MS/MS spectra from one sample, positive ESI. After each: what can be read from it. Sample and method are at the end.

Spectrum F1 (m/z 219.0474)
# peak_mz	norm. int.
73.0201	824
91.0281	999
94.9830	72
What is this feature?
Tentative composition C12H11O2S+. This ion alone may not settle the call. Much of the strong signal is not assigned to this ion. Retention 59.9 min.

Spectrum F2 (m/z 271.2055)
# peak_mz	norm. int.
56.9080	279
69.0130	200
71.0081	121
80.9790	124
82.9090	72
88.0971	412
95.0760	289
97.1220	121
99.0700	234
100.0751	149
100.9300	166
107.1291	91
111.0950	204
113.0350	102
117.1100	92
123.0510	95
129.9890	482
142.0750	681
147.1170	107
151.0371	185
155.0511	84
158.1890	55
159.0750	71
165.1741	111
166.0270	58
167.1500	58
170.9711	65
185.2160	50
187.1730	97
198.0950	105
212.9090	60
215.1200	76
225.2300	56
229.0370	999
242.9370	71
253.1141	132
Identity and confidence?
No annotation. Retention 60.0 min.

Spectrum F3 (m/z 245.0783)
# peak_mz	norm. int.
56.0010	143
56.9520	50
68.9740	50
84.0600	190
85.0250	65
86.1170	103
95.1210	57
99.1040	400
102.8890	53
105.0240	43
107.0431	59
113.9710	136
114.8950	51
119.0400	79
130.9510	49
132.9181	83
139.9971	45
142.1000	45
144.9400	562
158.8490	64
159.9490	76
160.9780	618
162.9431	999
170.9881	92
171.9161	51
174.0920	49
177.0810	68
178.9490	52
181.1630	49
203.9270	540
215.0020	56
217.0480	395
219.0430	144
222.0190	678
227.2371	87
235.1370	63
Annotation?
Tentative composition C12H14NaO4+. Much of the strong signal is not assigned to this ion. Retention 60.0 min.

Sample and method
Species: Homo sapiens
Instrument: Orbitrap Eclipse
Study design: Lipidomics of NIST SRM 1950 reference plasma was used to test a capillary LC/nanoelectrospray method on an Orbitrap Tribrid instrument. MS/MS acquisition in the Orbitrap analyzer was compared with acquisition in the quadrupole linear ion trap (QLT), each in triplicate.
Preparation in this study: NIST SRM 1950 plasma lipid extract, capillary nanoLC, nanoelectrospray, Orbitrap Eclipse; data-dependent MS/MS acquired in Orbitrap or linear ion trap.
Method: MS/MS in quadrupole linear ion trap
Material: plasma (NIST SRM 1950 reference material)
Study: Maximizing MS/MS Acquisition for Lipidomics Using Capillary Separation and Orbitrap Tribrid Mass Spectrometer
Keywords: lipidomics, nanoLC, tribrid instrument
MassIVE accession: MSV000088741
